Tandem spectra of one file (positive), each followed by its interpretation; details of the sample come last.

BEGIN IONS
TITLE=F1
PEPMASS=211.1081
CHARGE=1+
134.0603 20 C8H8NO+ (C2H7NO2 lost)
140.0710 11 C7H10NO2+ (C3H5NO lost)
151.0871 3
152.0709 100 C8H10NO2+ (C2H5NO lost)
153.0739 4
211.1081 51 precursor
END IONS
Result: Tentatively CC(=O)NCc1c(CO)cnc(C)c1O (C10H14N2O3, [M+H]+). Likely class: Pyridines and derivatives. RT = 0.4 min.
Ranked candidates for C10H14N2O3 [M+H]+: CC(=O)NCc1c(CO)cnc(C)c1O, p=65%; CC(=O)NCc1c(C)cc(C)n(O)c1=O, p=4%; CC(=O)OCc1cnc(C)c(O)c1CN, p=4%; none of these, p=27%

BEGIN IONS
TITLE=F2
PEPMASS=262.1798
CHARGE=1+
58.0657 11 C3H8N+
82.0016 6
189.0911 9 C12H13O2+ (C4H11N lost)
262.1799 100 precursor
END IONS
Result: Best ion formula, uncertain: C16H24NO2+. RT = 8.5 min.
Ranked candidates for C16H25NO3 [M+H-H2O]+: Axomadol, COc1cccc(C2(O)CC(O)CCC2CN(C)C)c1, p=30%; none of these, p=70%

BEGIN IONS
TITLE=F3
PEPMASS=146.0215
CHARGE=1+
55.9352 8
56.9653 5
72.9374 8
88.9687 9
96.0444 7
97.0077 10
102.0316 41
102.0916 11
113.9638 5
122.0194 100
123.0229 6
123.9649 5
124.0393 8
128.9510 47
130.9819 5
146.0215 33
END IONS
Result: Precursor loses CO2 to 102.0316. Formula: undetermined. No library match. RT = 0.3 min

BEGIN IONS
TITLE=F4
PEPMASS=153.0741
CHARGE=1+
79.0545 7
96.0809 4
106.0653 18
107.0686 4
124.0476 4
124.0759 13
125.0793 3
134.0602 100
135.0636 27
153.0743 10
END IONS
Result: Ion C8H10NO2+, likely [M+H]+ of C8H9NO2; structure open. What was isolated is the M+1 isotope of that ion. RT = 0.3 min

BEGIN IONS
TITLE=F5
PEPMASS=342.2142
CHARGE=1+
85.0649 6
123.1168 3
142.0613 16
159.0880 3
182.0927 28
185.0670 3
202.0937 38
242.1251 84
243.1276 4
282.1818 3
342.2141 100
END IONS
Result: Formula: undetermined. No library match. RT = 0.3 min

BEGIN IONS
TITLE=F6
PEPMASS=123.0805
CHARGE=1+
53.0392 5 C4H5+ (C4H6O lost)
67.0547 3
91.0545 5 C7H7+ (CH4O lost)
95.0493 100 C6H7O+ (C2H4 lost)
96.0527 3
108.0572 5
123.0806 27 precursor
END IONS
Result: Best ion formula, uncertain: C8H11O+. This spectrum alone may not be enough to confirm it. RT = 0.4 min.
Ranked candidates for C8H10O [M+H]+: 4-Ethylphenol, CCc1ccc(O)cc1, p=24%; 2-Ethylphenol, CCc1ccccc1O, p=4%; 3-Ethylphenol, CCc1cccc(O)c1, p=3%; none of these, p=69%

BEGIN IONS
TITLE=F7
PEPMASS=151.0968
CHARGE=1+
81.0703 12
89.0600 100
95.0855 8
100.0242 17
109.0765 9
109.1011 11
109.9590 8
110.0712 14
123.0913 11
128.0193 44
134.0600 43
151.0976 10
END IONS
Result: Likely Triethylene glycol, OCCOCCOCCO (C6H14O4, [M+H]+). RT = 4.7 min

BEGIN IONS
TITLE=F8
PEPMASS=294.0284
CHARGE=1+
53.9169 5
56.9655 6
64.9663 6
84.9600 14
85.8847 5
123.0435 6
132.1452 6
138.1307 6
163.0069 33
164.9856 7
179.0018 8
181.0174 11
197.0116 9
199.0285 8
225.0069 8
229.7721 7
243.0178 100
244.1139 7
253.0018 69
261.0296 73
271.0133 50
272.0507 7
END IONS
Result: Candidate ion formulas, none certain: C9H12NO8S+ (score 0.20, explains 54%). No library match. RT = 0.9 min

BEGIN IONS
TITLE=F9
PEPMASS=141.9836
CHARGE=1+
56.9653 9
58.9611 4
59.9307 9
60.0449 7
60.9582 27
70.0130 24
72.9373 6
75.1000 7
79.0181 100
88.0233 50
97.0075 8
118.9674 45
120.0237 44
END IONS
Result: Formula: undetermined. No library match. RT = 6.3 min

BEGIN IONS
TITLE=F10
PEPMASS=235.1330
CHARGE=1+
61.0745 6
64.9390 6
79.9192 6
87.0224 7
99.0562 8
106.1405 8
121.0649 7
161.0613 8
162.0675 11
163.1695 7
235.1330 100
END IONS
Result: Best ion formula, uncertain: C14H19O3+. RT = 5.4 min

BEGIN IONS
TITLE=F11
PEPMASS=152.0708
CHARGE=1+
70.9422 27
70.9583 7
88.9524 9
91.0544 43 C7H7+ (CH3NO2 lost)
92.0577 3
95.0492 8 C6H7O+ (C2H3NO lost)
111.9685 42
119.0493 36
120.0529 7
124.0756 7 C7H10NO+ (CO lost)
129.9790 15
134.0602 100 C8H8NO+ (H2O lost)
136.0517 3
152.0706 31 precursor
END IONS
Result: Ion C8H10NO2+, likely [M+H]+ of C8H9NO2; structure open. RT = 0.8 min.
Ranked candidates for C8H9NO2 [M+H]+: N-Methylanthranilic Acid, CNc1ccccc1C(=O)O, p=16%; 2-Amino-3-methylbenzoic acid, Cc1cccc(C(=O)O)c1N, p=6%; none of these, p=78%

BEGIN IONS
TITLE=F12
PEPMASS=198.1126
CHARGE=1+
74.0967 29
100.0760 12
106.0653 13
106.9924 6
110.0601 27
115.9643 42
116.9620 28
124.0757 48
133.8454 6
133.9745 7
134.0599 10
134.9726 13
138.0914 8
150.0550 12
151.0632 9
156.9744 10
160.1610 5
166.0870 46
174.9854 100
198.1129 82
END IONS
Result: Ion C10H16NO3+, likely [M+H]+ of C10H15NO3; structure open. RT = 0.5 min

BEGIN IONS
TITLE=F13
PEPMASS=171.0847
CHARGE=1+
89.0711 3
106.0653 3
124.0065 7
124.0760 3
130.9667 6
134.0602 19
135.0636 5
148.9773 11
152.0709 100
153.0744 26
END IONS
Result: Likely pyridoxine, Cc1ncc(CO)c(CO)c1O (C8H11NO3, [M+H]+). Likely class: Pyridines and derivatives. What was isolated is the M+1 isotope of that ion. RT = 0.4 min

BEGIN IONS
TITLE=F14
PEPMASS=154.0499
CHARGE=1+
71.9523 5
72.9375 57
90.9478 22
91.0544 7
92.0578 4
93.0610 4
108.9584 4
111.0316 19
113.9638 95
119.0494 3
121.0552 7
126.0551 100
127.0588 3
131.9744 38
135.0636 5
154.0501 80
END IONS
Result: Likely inorganic or metal-containing ion. RT = 0.5 min

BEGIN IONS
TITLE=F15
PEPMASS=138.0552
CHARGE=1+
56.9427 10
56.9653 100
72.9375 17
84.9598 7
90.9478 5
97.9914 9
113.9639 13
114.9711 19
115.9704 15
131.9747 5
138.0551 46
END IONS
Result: Ion formula C7H8NO2+; adduct and structure open. A better scan would help confirm this. Much of the strong signal is not assigned to this ion. RT = 0.4 min

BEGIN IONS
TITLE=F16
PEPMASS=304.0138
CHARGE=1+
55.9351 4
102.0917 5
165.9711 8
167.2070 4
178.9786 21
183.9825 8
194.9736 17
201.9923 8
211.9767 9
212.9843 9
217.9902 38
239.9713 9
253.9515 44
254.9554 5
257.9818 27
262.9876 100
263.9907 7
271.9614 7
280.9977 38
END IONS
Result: Likely inorganic or metal-containing ion. RT = 0.9 min

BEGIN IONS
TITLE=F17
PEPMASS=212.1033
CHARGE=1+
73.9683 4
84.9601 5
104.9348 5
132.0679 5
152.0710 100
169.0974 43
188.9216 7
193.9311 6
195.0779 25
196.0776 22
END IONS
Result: Precursor loses HNCO to 169.0974. Candidate ion formulas, none certain: C9H14N3O3+ (score 0.91, explains 47%). Top candidate: [M+H]+ of C9H13N3O3. If C9H14N3O3+: main product ions: 169.0974 C8H13N2O2+, 152.0710 C8H10NO2+. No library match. RT = 0.4 min

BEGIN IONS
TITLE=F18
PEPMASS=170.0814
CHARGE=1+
124.0065 16
128.9509 13
134.0602 20 C8H8NO+ (2 H2O lost)
141.0408 5
146.9615 8
152.0708 100 C8H10NO2+ (H2O lost)
153.0743 13
170.0816 10 precursor
END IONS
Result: Likely pyridoxine, Cc1ncc(CO)c(CO)c1O (C8H11NO3, [M+H]+). Likely class: Pyridines and derivatives. A better scan would help confirm this. RT = 0.4 min.
Ranked candidates for C8H11NO3 [M+H]+: pyridoxine, Cc1ncc(CO)c(CO)c1O, p=85%; none of these, p=15%

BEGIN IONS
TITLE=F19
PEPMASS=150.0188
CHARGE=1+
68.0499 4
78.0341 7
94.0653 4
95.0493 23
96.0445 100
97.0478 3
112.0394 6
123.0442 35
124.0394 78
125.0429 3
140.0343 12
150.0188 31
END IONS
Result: Ion formula C7H4NO3+; adduct and structure open. Much of the strong signal is not assigned to this ion. RT = 0.3 min

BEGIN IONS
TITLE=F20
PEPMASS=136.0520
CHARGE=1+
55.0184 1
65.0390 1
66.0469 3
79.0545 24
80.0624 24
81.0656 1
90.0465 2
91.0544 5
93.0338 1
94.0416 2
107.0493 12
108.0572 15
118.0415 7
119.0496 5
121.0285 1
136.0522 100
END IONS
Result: Precursor loses H2O to 118.0415, CO to 108.0572, C2H2O to 94.0416. Formula: undetermined. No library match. RT = 0.5 min

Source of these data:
MS platform: Q Exactive
Sample metadata: run type: standard; material: Sigma chemical standard mixture; method: C18 reversed-phase UHPLC, Q Exactive, LC-MS/MS
Title: ONR - Primary - Standards
MassIVE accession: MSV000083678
